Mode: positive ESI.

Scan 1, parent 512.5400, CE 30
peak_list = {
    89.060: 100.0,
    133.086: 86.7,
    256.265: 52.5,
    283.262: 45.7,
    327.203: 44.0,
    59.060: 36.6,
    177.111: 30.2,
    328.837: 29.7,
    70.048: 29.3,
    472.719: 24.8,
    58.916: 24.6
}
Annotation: By mass alone: 89.060 C4H9O2+, 59.060 C2H7N2+. Often a marker: 89.060 (polyethylene glycol unit); isomers are possible. The spectrum may be mixed. Retention time: 15.5 min.

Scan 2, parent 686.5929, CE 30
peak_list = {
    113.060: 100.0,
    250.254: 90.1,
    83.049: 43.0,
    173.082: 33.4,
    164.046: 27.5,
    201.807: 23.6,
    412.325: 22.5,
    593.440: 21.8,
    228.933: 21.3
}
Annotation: By mass alone: 173.082 C9H9N4+, 113.060 C6H9O2+, 83.049 C5H7O+. The spectrum may be mixed. Retention time: 15.7 min.

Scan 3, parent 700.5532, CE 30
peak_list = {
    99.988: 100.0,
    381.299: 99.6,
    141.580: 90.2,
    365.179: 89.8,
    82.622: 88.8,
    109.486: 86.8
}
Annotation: Best ion formula, uncertain: C43H74NO6+. A better scan would help confirm this. Much of the strong signal is not assigned to this ion. The spectrum may be mixed. Retention time: 15.7 min.

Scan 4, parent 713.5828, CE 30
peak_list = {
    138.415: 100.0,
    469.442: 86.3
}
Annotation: Best ion formula, uncertain: C44H77N2O5+. Another ion of the same compound would help confirm this. Much of the strong signal is not assigned to this ion. Retention time: 15.8 min.

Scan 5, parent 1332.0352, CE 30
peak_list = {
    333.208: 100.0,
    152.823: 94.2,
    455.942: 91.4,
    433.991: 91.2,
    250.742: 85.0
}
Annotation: Best ion formula, uncertain: C84H140NaO10+. Another ion of the same compound would help confirm this. Much of the strong signal is not assigned to this ion. Retention time: 15.8 min.

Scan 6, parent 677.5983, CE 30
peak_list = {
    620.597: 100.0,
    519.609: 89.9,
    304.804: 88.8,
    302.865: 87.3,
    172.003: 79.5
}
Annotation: Likely inorganic or metal-containing ion. Confidence 0.65. Retention time: 15.8 min.

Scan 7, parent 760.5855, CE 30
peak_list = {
    184.073: (100.0, "C5H15NO4P+"),
    605.547: 4.5,
    577.521: 3.1,
    86.096: 2.8
}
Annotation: Likely formula C42H82NO8P ([M+H]+, ion C42H83NO8P+). Confidence 0.94. Retention time: 15.8 min.

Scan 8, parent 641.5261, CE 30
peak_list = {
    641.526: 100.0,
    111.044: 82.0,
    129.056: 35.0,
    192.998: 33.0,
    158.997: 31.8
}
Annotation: Best ion formula, uncertain: C43H70NaO2+. Another ion of the same compound would help confirm this. Retention time: 15.8 min.

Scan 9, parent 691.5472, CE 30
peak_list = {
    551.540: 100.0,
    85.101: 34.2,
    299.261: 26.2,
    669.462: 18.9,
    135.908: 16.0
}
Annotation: [M+H]+ of PE O-33:1, C38H76NO7P. The selected precursor is its M+1 isotope peak. Confidence 0.91. Retention time: 15.9 min.

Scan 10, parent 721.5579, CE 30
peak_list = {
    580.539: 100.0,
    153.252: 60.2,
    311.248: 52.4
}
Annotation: Composition C39H79NO8P+; not identified further. The selected precursor is its M+1 isotope peak. The spectrum may be mixed. Retention time: 15.9 min.

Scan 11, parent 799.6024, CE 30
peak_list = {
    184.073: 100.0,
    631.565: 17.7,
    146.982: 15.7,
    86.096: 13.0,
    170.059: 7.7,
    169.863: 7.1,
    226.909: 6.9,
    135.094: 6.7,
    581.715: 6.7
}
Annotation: Best ion formula, uncertain: C45H85NO8P+. Retention time: 15.9 min.

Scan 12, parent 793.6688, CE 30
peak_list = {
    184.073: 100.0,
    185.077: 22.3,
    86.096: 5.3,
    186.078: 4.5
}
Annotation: Best ion formula, uncertain: C44H92N2O7P+. The selected precursor is its M+2 isotope peak. Confidence 0.68. Retention time: 15.9 min.

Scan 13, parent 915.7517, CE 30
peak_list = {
    184.074: (100.0, "C5H15NO4P+"),
    731.092: 61.6,
    100.074: 61.0,
    171.016: (58.1, "C2H8N2O5P+")
}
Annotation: Likely formula C52H100NO8P ([M+NH4]+, ion C52H104N2O8P+). Confidence 0.72. Retention time: 16.0 min.

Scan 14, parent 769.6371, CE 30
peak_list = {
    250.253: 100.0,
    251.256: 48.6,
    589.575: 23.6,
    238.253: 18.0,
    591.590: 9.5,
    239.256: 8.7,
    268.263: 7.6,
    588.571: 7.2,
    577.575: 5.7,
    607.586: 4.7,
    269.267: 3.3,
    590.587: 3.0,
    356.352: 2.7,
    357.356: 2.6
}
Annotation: [M+H]+ of HexCer 39:2;O2, C45H85NO8. The selected precursor is its M+1 isotope peak. Confidence 0.92. Retention time: 16.1 min.

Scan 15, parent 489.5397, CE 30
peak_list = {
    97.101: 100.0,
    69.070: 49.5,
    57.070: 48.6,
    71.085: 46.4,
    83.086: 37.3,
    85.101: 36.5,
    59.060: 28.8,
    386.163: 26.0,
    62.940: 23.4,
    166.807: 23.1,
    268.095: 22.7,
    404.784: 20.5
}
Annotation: Candidate ion formulas, none certain: C35H69+, score 0.79. If C35H69+: peaks explained: 97.101 C7H13+, 85.101 C6H13+, 83.086 C6H11+, 71.085 C5H11+, 69.070 C5H9+, 57.070 C4H9+. Retention time: 16.1 min.

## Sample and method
Species: Caenorhabditis elegans
Acquired on: Thermo Orbitrap ID-X Tribrid
Material: whole worms (day 1 adults)
Time: day 1 adult
Medium: NGM plates with OP50, 51 mM NaCl
Genotype: wild type
Method: positive mode lipidomics, C18
Run details: sample source: C.Elegans tissue
Data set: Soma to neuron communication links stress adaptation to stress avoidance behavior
